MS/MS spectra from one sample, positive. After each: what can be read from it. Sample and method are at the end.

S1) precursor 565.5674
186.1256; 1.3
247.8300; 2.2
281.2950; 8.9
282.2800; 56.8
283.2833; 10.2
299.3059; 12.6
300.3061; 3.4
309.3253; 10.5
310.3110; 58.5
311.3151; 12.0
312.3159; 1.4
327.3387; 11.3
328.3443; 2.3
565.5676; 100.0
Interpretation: [M+H]+ of C36H72N2O2; probably N-[2-(hexadecanoylamino)ethyl]octadecanamide, CCCCCCCCCCCCCCCCCC(=O)NCCNC(=O)CCCCCCCCCCCCCCC or a near isomer. Class: Fatty Acyls. (p = 0.73). RT 539 s.
Possible structures for C36H72N2O2 [M+H]+ (probability): 73% N-[2-(hexadecanoylamino)ethyl]octadecanamide, CCCCCCCCCCCCCCCCCC(=O)NCCNC(=O)CCCCCCCCCCCCCCC; 27% something else
Assigned peaks: 281.2950: C18H37N2+; 282.2800: C18H36NO+; 299.3059: C18H39N2O+; 309.3253: C20H41N2+; 310.3110: C20H40NO+; 565.5676: precursor

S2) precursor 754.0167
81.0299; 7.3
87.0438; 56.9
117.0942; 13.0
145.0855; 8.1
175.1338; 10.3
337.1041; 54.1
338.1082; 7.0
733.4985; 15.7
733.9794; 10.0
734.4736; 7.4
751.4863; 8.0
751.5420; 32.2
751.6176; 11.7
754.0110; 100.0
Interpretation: Low-mass fragments fit 145.0855 C7H13O3+, 87.0438 C4H7O2+. RT 526 s.

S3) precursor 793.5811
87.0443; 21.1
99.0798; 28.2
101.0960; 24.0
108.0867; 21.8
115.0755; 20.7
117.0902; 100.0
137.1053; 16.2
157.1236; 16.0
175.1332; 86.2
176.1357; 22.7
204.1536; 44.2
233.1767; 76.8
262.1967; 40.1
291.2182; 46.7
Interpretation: Low-mass fragments fit 115.0755 C6H11O2+, 101.0960 C6H13O+, 87.0443 C4H7O2+. RT 525 s.

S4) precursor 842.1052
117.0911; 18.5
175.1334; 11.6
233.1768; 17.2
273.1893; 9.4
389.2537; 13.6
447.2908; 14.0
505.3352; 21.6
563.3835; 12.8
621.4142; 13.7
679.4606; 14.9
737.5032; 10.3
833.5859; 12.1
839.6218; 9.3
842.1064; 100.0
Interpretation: Low-mass fragments fit 117.0911 C6H13O2+. RT 534 s.

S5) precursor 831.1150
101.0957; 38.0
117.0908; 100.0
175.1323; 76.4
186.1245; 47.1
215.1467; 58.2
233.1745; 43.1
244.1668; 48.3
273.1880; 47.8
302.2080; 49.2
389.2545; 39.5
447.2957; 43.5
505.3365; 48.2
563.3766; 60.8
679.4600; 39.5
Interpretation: Low-mass fragments fit 117.0908 C6H13O2+, 101.0957 C6H13O+. RT 536 s.

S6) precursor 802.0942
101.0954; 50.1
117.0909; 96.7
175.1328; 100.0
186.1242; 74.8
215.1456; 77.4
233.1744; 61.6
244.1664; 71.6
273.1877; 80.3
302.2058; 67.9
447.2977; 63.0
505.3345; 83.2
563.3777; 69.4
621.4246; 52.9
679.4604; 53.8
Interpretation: Low-mass fragments fit 117.0909 C6H13O2+. RT 525 s.

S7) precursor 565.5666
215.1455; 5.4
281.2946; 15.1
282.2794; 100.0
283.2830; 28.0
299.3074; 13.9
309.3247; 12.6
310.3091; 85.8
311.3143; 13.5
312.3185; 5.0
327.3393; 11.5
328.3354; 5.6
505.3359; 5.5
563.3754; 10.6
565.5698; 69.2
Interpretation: Ion formula C36H73N2O2+; adduct and structure open. This scan alone may not settle the call. RT 534 s.

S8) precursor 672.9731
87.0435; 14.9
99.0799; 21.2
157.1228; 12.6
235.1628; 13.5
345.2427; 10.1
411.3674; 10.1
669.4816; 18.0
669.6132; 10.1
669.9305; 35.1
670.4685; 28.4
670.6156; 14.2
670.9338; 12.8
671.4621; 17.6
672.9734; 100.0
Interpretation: Low-mass fragments fit 157.1228 C9H17O2+, 87.0435 C4H7O2+. RT 527 s.

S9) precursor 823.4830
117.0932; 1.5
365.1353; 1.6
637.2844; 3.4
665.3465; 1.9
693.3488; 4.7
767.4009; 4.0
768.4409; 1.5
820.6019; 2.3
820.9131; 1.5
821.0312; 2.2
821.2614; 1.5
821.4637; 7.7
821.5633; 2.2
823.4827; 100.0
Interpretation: Ion formula probably C42H72NaO14+. This scan alone may not settle the call. RT 523 s.

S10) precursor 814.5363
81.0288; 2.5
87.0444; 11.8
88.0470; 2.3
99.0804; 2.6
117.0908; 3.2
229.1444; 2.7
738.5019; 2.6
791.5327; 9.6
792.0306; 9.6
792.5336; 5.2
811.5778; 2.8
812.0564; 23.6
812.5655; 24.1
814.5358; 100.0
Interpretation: Low-mass fragments fit 117.0908 C6H13O2+, 99.0804 C6H11O+, 87.0444 C4H7O2+. RT 541 s.

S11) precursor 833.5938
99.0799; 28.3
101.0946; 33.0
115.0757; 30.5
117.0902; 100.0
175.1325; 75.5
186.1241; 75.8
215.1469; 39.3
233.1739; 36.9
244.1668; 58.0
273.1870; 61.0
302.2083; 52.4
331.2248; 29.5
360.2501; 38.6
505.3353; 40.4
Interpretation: Low-mass fragments fit 115.0757 C6H11O2+. RT 534 s.

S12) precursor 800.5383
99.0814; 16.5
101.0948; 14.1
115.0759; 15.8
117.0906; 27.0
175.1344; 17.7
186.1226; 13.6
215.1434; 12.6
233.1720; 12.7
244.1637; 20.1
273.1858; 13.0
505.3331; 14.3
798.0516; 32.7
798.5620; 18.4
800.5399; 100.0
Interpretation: Low-mass fragments fit 117.0906 C6H13O2+. RT 530 s.

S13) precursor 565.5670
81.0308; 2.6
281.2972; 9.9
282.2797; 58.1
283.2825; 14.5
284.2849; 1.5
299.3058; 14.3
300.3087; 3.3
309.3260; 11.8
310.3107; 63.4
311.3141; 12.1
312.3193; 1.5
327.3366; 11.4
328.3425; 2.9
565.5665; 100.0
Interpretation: [M+H]+ of C36H72N2O2; probably N-[2-(hexadecanoylamino)ethyl]octadecanamide, CCCCCCCCCCCCCCCCCC(=O)NCCNC(=O)CCCCCCCCCCCCCCC or a near isomer. (p = 0.73). RT 540 s.
Possible structures for C36H72N2O2 [M+H]+ (probability): 73% N-[2-(hexadecanoylamino)ethyl]octadecanamide, CCCCCCCCCCCCCCCCCC(=O)NCCNC(=O)CCCCCCCCCCCCCCC; 27% something else
Assigned peaks: 282.2797: C18H36NO+; 299.3058: C18H39N2O+; 309.3260: C20H41N2+; 310.3107: C20H40NO+; 327.3366: C20H43N2O+; 565.5665: precursor

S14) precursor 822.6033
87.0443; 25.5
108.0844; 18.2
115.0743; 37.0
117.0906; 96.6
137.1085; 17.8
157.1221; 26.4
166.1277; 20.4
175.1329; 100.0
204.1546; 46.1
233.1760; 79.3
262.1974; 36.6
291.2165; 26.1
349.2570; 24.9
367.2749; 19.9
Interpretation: Low-mass fragments fit 157.1221 C9H17O2+, 117.0906 C6H13O2+, 87.0443 C4H7O2+. RT 535 s.

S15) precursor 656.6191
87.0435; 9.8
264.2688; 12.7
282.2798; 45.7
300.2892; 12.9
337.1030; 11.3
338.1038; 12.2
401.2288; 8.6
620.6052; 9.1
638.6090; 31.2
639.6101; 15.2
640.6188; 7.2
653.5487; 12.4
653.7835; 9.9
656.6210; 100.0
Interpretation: Probably Cer 40:0;O4, C40H81NO5, as [M+H]+. RT 538 s.

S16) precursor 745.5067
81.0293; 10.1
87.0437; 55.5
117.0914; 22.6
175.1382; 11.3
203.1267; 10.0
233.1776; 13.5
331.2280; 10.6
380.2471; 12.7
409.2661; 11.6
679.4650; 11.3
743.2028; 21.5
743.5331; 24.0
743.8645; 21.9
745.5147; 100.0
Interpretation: Low-mass fragments fit 117.0914 C6H13O2+, 87.0437 C4H7O2+. RT 525 s.

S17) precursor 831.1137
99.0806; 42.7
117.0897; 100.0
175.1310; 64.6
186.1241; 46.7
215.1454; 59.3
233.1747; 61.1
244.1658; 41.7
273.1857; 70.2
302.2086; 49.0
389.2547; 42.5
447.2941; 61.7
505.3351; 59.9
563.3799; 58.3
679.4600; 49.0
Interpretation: Low-mass fragments fit 99.0806 C6H11O+. RT 535 s.

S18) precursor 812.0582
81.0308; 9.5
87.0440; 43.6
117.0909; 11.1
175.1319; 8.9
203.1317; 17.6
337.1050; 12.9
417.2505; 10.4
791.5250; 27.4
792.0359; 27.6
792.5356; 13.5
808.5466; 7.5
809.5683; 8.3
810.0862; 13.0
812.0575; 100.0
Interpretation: Low-mass fragments fit 117.0909 C6H13O2+, 87.0440 C4H7O2+. RT 541 s.

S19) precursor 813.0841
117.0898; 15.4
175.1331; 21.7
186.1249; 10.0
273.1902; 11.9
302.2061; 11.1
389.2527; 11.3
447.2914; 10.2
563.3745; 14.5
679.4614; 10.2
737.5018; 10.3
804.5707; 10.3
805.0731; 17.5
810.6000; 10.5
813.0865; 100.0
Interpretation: Unknown. RT 524 s.

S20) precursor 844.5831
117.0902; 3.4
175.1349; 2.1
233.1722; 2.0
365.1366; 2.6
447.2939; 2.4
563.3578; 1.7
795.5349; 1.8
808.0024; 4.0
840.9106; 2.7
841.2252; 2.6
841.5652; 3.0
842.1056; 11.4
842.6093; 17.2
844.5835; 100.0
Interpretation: Not annotated. RT 533 s.

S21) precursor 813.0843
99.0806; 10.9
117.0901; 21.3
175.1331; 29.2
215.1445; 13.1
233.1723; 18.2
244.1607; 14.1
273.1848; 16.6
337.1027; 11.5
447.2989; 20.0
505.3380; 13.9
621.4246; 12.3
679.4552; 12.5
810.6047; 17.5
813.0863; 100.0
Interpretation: Low-mass fragments fit 99.0806 C6H11O+. RT 523 s.

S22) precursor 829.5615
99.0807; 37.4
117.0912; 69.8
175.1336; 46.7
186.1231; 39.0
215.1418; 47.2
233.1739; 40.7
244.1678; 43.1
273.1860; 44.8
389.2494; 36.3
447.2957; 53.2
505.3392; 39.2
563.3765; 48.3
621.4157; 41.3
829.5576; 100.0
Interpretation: Low-mass fragments fit 117.0912 C6H13O2+, 99.0807 C6H11O+. RT 539 s.

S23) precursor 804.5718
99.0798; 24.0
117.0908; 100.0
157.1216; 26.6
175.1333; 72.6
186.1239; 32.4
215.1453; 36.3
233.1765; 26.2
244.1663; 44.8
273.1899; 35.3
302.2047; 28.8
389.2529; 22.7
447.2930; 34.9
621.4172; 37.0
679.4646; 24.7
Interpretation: Low-mass fragments fit 117.0908 C6H13O2+. RT 523 s.

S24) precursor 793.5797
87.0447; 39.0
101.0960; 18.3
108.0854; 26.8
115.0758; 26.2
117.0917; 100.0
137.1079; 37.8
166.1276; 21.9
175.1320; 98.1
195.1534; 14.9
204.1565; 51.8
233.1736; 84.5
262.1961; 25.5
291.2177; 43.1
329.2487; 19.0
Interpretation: Low-mass fragments fit 115.0758 C6H11O2+, 101.0960 C6H13O+. RT 524 s.

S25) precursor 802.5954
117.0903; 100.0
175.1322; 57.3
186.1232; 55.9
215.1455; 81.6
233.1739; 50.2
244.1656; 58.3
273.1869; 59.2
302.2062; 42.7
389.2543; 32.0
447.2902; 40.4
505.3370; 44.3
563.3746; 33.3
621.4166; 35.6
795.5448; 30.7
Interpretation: Unknown. RT 525 s.

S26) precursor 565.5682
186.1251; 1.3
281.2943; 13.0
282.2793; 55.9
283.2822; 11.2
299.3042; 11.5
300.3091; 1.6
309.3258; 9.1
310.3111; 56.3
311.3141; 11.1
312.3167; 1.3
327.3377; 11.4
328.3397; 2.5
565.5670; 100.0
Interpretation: [M+H]+ of C36H72N2O2; probably N-[2-(hexadecanoylamino)ethyl]octadecanamide, CCCCCCCCCCCCCCCCCC(=O)NCCNC(=O)CCCCCCCCCCCCCCC or a near isomer. (p = 0.73). RT 540 s.
Possible structures for C36H72N2O2 [M+H]+ (probability): 73% N-[2-(hexadecanoylamino)ethyl]octadecanamide, CCCCCCCCCCCCCCCCCC(=O)NCCNC(=O)CCCCCCCCCCCCCCC; 27% something else
Assigned peaks: 281.2943: C18H37N2+; 282.2793: C18H36NO+; 309.3258: C20H41N2+; 310.3111: C20H40NO+; 327.3377: C20H43N2O+; 565.5670: precursor

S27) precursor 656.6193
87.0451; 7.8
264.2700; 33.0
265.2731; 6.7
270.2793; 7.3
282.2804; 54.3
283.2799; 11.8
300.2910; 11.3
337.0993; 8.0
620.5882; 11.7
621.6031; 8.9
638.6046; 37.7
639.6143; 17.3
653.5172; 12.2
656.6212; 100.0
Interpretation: Ion formula probably C40H82NO5+. RT 539 s.

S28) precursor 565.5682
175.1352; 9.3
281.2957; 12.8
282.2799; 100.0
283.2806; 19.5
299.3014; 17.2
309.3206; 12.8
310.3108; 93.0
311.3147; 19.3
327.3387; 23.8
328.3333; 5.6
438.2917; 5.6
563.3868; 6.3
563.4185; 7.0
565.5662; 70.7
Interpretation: [M+H]+ of C36H72N2O2; probably N-[2-(hexadecanoylamino)ethyl]octadecanamide, CCCCCCCCCCCCCCCCCC(=O)NCCNC(=O)CCCCCCCCCCCCCCC or a near isomer. This scan alone may not settle the call. (p = 0.71). RT 534 s.
Possible structures for C36H72N2O2 [M+H]+ (probability): 71% N-[2-(hexadecanoylamino)ethyl]octadecanamide, CCCCCCCCCCCCCCCCCC(=O)NCCNC(=O)CCCCCCCCCCCCCCC; 29% something else
Assigned peaks: 281.2957: C18H37N2+; 282.2799: C18H36NO+; 310.3108: C20H40NO+; 565.5662: precursor

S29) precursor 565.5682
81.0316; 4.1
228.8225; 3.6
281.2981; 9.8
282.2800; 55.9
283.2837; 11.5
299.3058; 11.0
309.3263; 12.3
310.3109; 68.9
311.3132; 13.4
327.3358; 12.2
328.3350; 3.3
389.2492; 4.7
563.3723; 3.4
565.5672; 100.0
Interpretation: [M+H]+ of C36H72N2O2; probably N-[2-(hexadecanoylamino)ethyl]octadecanamide, CCCCCCCCCCCCCCCCCC(=O)NCCNC(=O)CCCCCCCCCCCCCCC or a near isomer. This scan alone may not settle the call. (p = 0.70). RT 536 s.
Possible structures for C36H72N2O2 [M+H]+ (probability): 70% N-[2-(hexadecanoylamino)ethyl]octadecanamide, CCCCCCCCCCCCCCCCCC(=O)NCCNC(=O)CCCCCCCCCCCCCCC; 30% something else
Assigned peaks: 282.2800: C18H36NO+; 299.3058: C18H39N2O+; 309.3263: C20H41N2+; 310.3109: C20H40NO+; 565.5672: precursor

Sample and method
Organism: Homo sapiens
MS platform: maXis
Study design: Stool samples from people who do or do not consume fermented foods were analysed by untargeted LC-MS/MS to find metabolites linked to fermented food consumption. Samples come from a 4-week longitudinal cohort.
Material: feces
Data set: Danone fermentation study
MassIVE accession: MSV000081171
